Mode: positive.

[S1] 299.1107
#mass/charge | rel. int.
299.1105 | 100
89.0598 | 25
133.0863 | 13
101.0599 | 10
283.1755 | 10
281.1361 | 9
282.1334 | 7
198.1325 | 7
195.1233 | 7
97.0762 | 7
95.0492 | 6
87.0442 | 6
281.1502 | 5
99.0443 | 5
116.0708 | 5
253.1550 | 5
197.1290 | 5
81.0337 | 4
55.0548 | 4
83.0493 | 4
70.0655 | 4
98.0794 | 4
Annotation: By mass alone: 133.0863 C6H13O3+, 116.0708 C5H10NO2+, 101.0599 C5H9O2+, 99.0443 C5H7O2+, 97.0762 C5H9N2+, 95.0492 C6H7O+, 89.0598 C4H9O2+, 87.0442 C4H7O2+, 83.0493 C5H7O+, 81.0337 C5H5O+, 70.0655 C4H8N+, 55.0548 C4H7+. Often a marker: 133.0863 (polyethylene glycol unit), 89.0598 (polyethylene glycol unit); isomers are possible. No confident formula. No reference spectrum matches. It comes off at 2.2 min.

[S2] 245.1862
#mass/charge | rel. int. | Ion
86.0966 | 100 | C5H12N+
211.0969 | 12 | 
193.0865 | 10 | 
95.0492 | 5 | C6H7O+
245.1860 | 5 | C12H25N2O3+ precursor
69.0703 | 4 | C5H9+
87.0999 | 4 | 
153.0912 | 4 | C9H13O2+
123.0807 | 4 | 
119.0858 | 3 | 
125.0600 | 3 | 
165.0913 | 3 | 
105.0701 | 3 | 
99.0442 | 2 | 
147.0808 | 2 | 
146.1180 | 2 | 
Annotation: [M+H]+ of C12H24N2O3; a weak lead is Leucylleucine, CC(C)CC(N)C(=O)NC(CC(C)C)C(=O)O or something close to it. Likely class: Carboxylic acids and derivatives. Confidence 0.51. It comes off at 2.2 min.
Structure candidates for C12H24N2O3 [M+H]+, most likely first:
Leucylleucine, CC(C)CC(N)C(=O)NC(CC(C)C)C(=O)O, p=0.51
H-Leu-Ile-OH, CCC(C)C(NC(=O)C(N)CC(C)C)C(=O)O, p=0.05
H-Ile-Leu-OH, CCC(C)C(N)C(=O)NC(CC(C)C)C(=O)O, p=0.04
Isoleucylisoleucine, CCC(C)C(N)C(=O)NC(C(=O)O)C(C)CC, p=0.03
something else, p=0.37

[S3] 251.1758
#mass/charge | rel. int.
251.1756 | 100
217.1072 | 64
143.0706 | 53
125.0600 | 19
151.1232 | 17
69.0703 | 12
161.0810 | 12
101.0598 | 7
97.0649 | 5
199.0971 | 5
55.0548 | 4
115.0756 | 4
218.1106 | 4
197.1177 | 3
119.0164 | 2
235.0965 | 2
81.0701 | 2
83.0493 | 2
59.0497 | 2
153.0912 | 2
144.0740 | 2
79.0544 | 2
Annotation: Ion formula probably C14H23N2O2+. A better scan would help confirm this. It comes off at 2.2 min.

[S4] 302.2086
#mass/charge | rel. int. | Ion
143.1182 | 100 | C7H15N2O+
267.1229 | 61 | 
72.0811 | 55 | C4H10N+
86.0966 | 42 | C5H12N+
171.1129 | 38 | C8H15N2O2+
125.0600 | 28 | C7H9O2+
157.1337 | 23 | C8H17N2O+
249.1124 | 19 | 
137.0600 | 18 | C8H9O2+
285.1350 | 18 | 
99.0441 | 17 | C5H7O2+
95.0493 | 15 | C6H7O+
101.0597 | 13 | C5H9O2+
268.1270 | 12 | 
185.1290 | 11 | C9H17N2O2+
221.1174 | 11 | 
130.0653 | 10 | C9H8N+
111.0443 | 10 | C6H7O2+
132.1022 | 9 | C6H14NO2+
153.0912 | 9 | C9H13O2+
109.0650 | 9 | C7H9O+
118.0865 | 8 | C5H12NO2+
Annotation: Likely formula C14H27N3O4 ([M+H]+, ion C14H28N3O4+). A better scan would help confirm this. Confidence 0.85. It comes off at 2.2 min.

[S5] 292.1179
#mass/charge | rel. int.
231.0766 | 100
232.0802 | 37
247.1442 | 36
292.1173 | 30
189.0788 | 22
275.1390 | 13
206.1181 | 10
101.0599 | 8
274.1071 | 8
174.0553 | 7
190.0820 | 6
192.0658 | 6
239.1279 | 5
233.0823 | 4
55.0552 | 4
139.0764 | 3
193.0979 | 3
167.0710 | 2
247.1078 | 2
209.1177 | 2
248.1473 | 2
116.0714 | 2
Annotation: Losses from the precursor: C3H2O3 to 206.1181. By mass alone: 101.0599 C5H9O2+. No confident formula. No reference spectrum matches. It comes off at 2.2 min.

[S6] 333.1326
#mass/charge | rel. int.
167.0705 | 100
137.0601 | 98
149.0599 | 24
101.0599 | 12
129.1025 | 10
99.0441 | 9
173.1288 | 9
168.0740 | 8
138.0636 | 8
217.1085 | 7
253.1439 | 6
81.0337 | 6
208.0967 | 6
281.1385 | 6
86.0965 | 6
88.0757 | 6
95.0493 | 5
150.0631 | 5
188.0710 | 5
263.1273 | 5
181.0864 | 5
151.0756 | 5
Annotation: Possibly a dimer of the ion at 167.0705. By mass alone: 173.1288 C8H17N2O2+, 137.0601 C8H9O2+, 129.1025 C6H13N2O+, 101.0599 C5H9O2+, 99.0441 C5H7O2+, 95.0493 C6H7O+, 88.0757 C4H10NO+, 86.0965 C5H12N+, 81.0337 C5H5O+. No confident formula. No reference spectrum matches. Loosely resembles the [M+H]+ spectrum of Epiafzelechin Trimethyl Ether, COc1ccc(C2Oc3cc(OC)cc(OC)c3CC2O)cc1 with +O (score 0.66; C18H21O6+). It comes off at 2.2 min.

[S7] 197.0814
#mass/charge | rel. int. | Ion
151.0392 | 100 | C8H7O3+
179.0705 | 39 | C10H11O3+
125.0600 | 35 | C7H9O2+
73.0287 | 32 | C3H5O2+
197.0813 | 15 | C10H13O4+ precursor
152.0425 | 9 | 
180.0738 | 4 | 
151.0755 | 4 | 
126.0633 | 3 | 
55.0184 | 3 | 
137.0964 | 2 | 
Annotation: Tentatively beta-Hydroxypropiovanillone, COc1cc(C(=O)CCO)ccc1O (C10H12O4, [M+H]+). Confidence 0.57. It comes off at 2.2 min.
Structure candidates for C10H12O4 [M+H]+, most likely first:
beta-Hydroxypropiovanillone, COc1cc(C(=O)CCO)ccc1O, p=0.57
3-hydroxy-1-(3-hydroxy-4-methoxyphenyl)propan-1-one, COc1ccc(C(=O)CCO)cc1O, p=0.03
something else, p=0.40

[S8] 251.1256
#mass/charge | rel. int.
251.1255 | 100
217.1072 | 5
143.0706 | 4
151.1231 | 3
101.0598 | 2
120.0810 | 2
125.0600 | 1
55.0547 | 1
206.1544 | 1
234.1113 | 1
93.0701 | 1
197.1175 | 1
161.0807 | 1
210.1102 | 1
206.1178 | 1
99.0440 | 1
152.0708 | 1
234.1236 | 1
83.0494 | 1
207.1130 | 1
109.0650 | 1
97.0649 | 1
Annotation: By mass alone: 143.0706 C7H11O3+, 125.0600 C7H9O2+, 120.0810 C8H10N+, 109.0650 C7H9O+, 101.0598 C5H9O2+, 99.0440 C5H7O2+, 97.0649 C6H9O+, 93.0701 C7H9+, 83.0494 C5H7O+, 55.0547 C4H7+. Often a marker: 120.0810 (phenylalanine immonium); isomers are possible. No confident formula. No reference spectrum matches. It comes off at 2.2 min.

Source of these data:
Organism or sample type: Homo sapiens
MS platform: Q Exactive
Study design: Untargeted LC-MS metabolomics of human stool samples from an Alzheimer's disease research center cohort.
Material: stool
Project: U19 Stanford ADRC Samples
Tags: metabolomics, stool samples
Accession: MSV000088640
